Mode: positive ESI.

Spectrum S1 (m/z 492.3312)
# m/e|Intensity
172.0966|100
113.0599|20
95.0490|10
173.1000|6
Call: Tentative formulas, best first: C28H46NO6+, score 0.74. Under C28H46NO6+: main product ions: 172.0966 C8H14NO3+, 113.0599 C6H9O2+, 95.0490 C6H7O+. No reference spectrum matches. Elutes at 8.3 min.

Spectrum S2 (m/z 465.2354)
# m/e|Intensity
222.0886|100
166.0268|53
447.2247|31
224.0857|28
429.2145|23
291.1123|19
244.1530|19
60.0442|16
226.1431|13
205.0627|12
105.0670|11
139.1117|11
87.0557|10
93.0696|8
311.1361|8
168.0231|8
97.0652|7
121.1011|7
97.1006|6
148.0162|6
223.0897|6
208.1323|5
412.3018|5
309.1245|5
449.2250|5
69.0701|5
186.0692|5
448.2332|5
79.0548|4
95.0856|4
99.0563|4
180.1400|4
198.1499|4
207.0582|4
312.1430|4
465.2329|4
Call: Mass differences fit H2O to 447.2247, 2 H2O to 429.2145. By mass alone: 121.1011 C9H13+, 97.1006 C7H13+, 97.0652 C6H9O+, 93.0696 C7H9+, 87.0557 C3H7N2O+, 69.0701 C5H9+, 60.0442 C2H6NO+. No formula scored well. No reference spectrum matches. Elutes at 6.7 min.

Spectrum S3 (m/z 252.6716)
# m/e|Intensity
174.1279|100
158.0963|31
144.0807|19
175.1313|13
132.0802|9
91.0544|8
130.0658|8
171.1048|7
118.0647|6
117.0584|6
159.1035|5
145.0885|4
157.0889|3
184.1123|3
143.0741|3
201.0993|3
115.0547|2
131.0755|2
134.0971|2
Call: No formula scored well. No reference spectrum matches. Elutes at 8.5 min.

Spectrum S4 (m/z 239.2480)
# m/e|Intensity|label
239.2480|100|C15H31N2+ (precursor)
157.1697|24|C9H21N2+ (C6H10 lost)
101.1070|2|C5H13N2+
158.1729|1|
130.1598|1|
Call: C15H31N2+; most likely C15H30N2 as [M+H]+. No structure assigned. Class: Organonitrogen compounds. Elutes at 8.0 min.
Candidates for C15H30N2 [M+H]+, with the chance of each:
CCCCN(C=NC1CCCCC1)CCCC (in silico), p=18%
not listed, p=82%

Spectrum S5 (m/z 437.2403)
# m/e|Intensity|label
419.2298|100|C21H31N4O5+ (H2O lost)
401.2195|96|C21H29N4O4+ (2 H2O lost)
196.1331|58|C11H18NO2+
109.1012|54|C8H13+
168.0418|50|C8H8O4+•
214.1431|39|C11H20NO3+
224.1047|32|
421.2289|26|
403.2175|21|
213.1601|18|C11H21N2O2+
420.2337|15|
81.0699|15|C6H9+
402.2226|15|
437.2399|13|C21H33N4O6+ (precursor)
170.0398|12|
60.0441|12|C2H6NO+
111.0546|12|C5H7N2O+
275.1166|9|C18H15N2O+
87.0550|8|C3H7N2O+
293.1256|7|
151.0158|7|
226.1028|6|C6H16N3O6+
197.1356|6|
105.0670|6|
186.1480|5|C10H20NO2+
107.0847|5|C8H11+
231.1699|4|C11H23N2O3+
110.1045|4|
207.0786|4|
97.0639|4|
105.0100|4|
109.0051|4|
170.0722|4|
127.1117|3|
67.0537|3|
215.1472|3|
Call: Best ion formula, uncertain: C21H33N4O6+. This spectrum alone may not be enough to confirm it. Elutes at 7.7 min.

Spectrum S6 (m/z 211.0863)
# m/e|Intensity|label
211.0861|100|C13H11N2O+ (precursor)
115.0539|24|C9H7+ (C4H4N2O lost)
169.0754|15|C11H9N2+ (C2H2O lost)
140.0489|10|C10H6N+ (C3H5NO lost)
193.0756|9|C13H9N2+ (H2O lost)
168.0688|4|C11H8N2+•
167.0610|3|C11H7N2+ (C2H4O lost)
192.0679|2|
139.0536|1|C11H7+ (C2H4N2O lost)
170.0791|1|
142.0646|1|C10H8N+ (C3H3NO lost)
141.0553|1|
116.0577|1|
166.0650|1|C12H8N+ (CH3NO lost)
89.0384|1|
194.0792|1|
Call: Tentatively 1-acetyl beta carboline, CC(=O)c1nccc2c1[nH]c1ccccc12 or a related isomer (C13H10N2O, [M+H]+). Elutes at 7.7 min.
Candidates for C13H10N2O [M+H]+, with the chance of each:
1-acetyl beta carboline, CC(=O)c1nccc2c1[nH]c1ccccc12, p=48%
1-(1H-perimidin-2-yl)ethanone, CC(=O)C1=Nc2cccc3cccc(c23)N1, p=6%
1-(9H-pyrido[3,4-b]indol-4-yl)ethanone, CC(=O)c1cncc2[nH]c3ccccc3c12, p=3%
not listed, p=43%

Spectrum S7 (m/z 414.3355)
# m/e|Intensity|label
414.3355|100|C27H44NO2+ (precursor)
98.0961|11|C6H12N+
214.1451|2|
126.1272|1|C8H16N+
Call: Best ion formula, uncertain: C27H44NO2+. Class: Steroids and steroid derivatives. Elutes at 6.7 min.
Candidates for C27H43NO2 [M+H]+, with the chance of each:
Veralkamine, CC1CCC(C(C)C2(C)C3=CCC4C(CC=C5CC(O)CCC54C)C3CC2O)NC1, p=42%
Ziebeimine, CC1CCC2C(C)C3=C(CN2C1)C1CC2C(CC(O)C4CC(O)CCC42C)C1CC3, p=19%
CC1CCC2C(C)C3C(CC4C5CC=C6CC(O)CCC6(C)C5CCC43C)ON2C1, p=3%
not listed, p=36%

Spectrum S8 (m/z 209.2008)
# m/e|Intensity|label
209.2011|100|C13H25N2+ (precursor)
127.1234|16|C7H15N2+ (C6H10 lost)
55.0548|4|C4H7+
83.0852|2|C6H11+
70.0652|2|C4H8N+
Call: C13H25N2+; most likely C13H24N2 as [M+H]+. No structure assigned. Elutes at 6.1 min.

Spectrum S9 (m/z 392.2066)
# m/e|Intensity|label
145.0647|100|C10H9O+
117.0690|92|C9H9+
163.0751|21|C10H11O2+
115.0546|19|C9H7+
169.1220|13|C10H17O2+
91.0540|12|C7H7+
137.0953|8|C9H13O+
97.0655|7|C6H9O+
162.0934|6|
167.1020|6|
135.0800|5|C9H11O+
151.1113|5|C10H15O+
103.0538|4|C8H7+
180.1032|4|
Call: Best ion formula, uncertain: C21H30NO6+. Elutes at 7.8 min.

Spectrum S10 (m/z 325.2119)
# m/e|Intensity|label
109.1006|100|C8H13+
272.1641|56|C17H22NO2+ (2 H2O + NH3 lost)
290.1746|38|C17H24NO3+ (H2O + NH3 lost)
96.0445|31|C5H6NO+
198.0755|26|C9H12NO4+
135.1169|24|C10H15+
81.0702|19|C6H9+
121.1009|15|C9H13+
152.0709|13|C8H10NO2+
67.0544|11|C5H7+
213.1267|10|C15H17O+
137.0952|9|C9H13O+
107.0853|9|C8H11+
180.0646|8|C9H10NO3+
95.0862|8|C7H11+
121.0279|8|C7H5O2+
110.1056|7|
97.0286|6|C5H5O2+
79.0546|6|C6H7+
112.0394|6|C5H6NO2+
153.1252|6|
273.1485|6|
137.0599|6|C8H9O2+
156.0648|5|C7H10NO3+
91.0540|5|C7H7+
95.0481|5|
119.0848|5|C9H11+
107.0483|5|C7H7O+
93.0687|5|
105.0714|4|
133.1028|4|
154.0886|4|
138.0542|4|C7H8NO2+
69.0703|4|
214.1306|4|
255.1388|3|
Call: Best ion formula, uncertain: C17H29N2O4+. Another ion of the same compound would help confirm this. Elutes at 7.5 min.

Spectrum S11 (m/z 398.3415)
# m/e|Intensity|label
398.3411|100|C27H44NO+ (precursor)
98.0961|11|C6H12N+
126.1283|1|C8H16N+
Call: Tentatively Solanidine, CC1CCC2C(C)C3C(CC4C5CC=C6CC(O)CCC6(C)C5CCC43C)N2C1 (C27H43NO, [M+H]+). Class: Steroids and steroid derivatives. Elutes at 7.8 min.
Candidates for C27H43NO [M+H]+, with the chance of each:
Solanidine, CC1CCC2C(C)C3C(CC4C5CC=C6CC(O)CCC6(C)C5CCC43C)N2C1, p=56%
CC1=C2CC3C(CC=C4CC(O)CCC43C)C2CCC1C(C)C1CCC(C)CN1, p=5%
not listed, p=39%

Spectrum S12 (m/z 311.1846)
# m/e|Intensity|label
237.1115|100|C13H17O4+ (C4H10O lost)
209.1173|85|C12H17O3+
255.1234|11|C13H19O5+ (C4H8 lost)
111.0451|7|
238.1154|6|
57.0696|6|C4H9+
83.0494|4|C5H7O+
109.0293|4|C6H5O2+
210.1207|4|
125.0612|3|
191.1069|3|
145.1079|3|
181.0512|3|
Call: C17H27O5+; most likely C17H26O5 as [M+H]+. No structure assigned. Elutes at 8.5 min.

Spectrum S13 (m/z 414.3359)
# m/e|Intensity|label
414.3360|100|C27H44NO2+ (precursor)
98.0963|10|C6H12N+
370.3109|7|C25H40NO+ (C2H4O lost)
342.3177|2|C24H40N+ (C3H4O2 lost)
371.3110|2|
93.0696|2|C7H9+
Call: C27H44NO2+; most likely C27H43NO2 as [M+H]+. No structure assigned. Elutes at 6.1 min.
Candidates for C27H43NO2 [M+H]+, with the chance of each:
Ziebeimine, CC1CCC2C(C)C3=C(CN2C1)C1CC2C(CC(O)C4CC(O)CCC42C)C1CC3, p=22%
Rubijervine, CC1CCC2C(C)C3C(CC4C5CC=C6CC(O)CCC6(C)C5CC(O)C43C)N2C1, p=14%
not listed, p=64%

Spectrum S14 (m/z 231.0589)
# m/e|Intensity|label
144.0441|100|C9H6NO+ (C3H5NS lost)
116.0498|15|C8H6N+
88.0209|13|C3H6NS+
89.0376|8|
145.0468|5|
120.0456|3|
Call: Tentatively 3-(4,5-dihydro-1,3-thiazole-2-carbonyl)-1H-indole, O=C(C1=NCCS1)c1c[nH]c2ccccc12 (C12H10N2OS, [M+H]+). Class: Indoles and derivatives. Elutes at 7.4 min.
Candidates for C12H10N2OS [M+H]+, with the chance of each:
3-(4,5-dihydro-1,3-thiazole-2-carbonyl)-1H-indole, O=C(C1=NCCS1)c1c[nH]c2ccccc12, p=56%
not listed, p=44%

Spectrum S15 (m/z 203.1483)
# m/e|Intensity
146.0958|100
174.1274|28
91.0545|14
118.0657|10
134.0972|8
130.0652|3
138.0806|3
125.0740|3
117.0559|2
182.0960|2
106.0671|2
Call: No formula scored well. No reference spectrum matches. Elutes at 8.0 min.

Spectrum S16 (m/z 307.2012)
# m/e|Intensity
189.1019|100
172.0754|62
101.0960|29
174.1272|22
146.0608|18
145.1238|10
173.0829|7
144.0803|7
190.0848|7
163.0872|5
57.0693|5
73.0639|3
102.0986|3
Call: Tentative formulas, best first: C17H27N2O3+, score 0.73. If right, neutral C17H26N2O3, [M+H]+. Under C17H27N2O3+: fragments: 189.1019 C11H13N2O+, 174.1272 C12H16N+, 163.0872 C9H11N2O+, 146.0608 C9H8NO+, 144.0803 C10H10N+, 101.0960 C6H13O+, 57.0693 C4H9+. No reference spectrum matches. Elutes at 8.2 min.

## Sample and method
Species: Streptomyces sp. BRA-346
Mass spectrometer: ESI-qQTOF Impact II
Preparation in this study: Cultures 7 days at 28 C, ethyl acetate extraction; 2 ul injected on BEH C18 column, water/acetonitrile gradient with formic acid; Bruker Impact II QqTOF, positive mode, data-dependent MS/MS.
Sample metadata: method: positive mode UPLC-MS/MS; extract: ethyl acetate crude extract; medium: A1
Study: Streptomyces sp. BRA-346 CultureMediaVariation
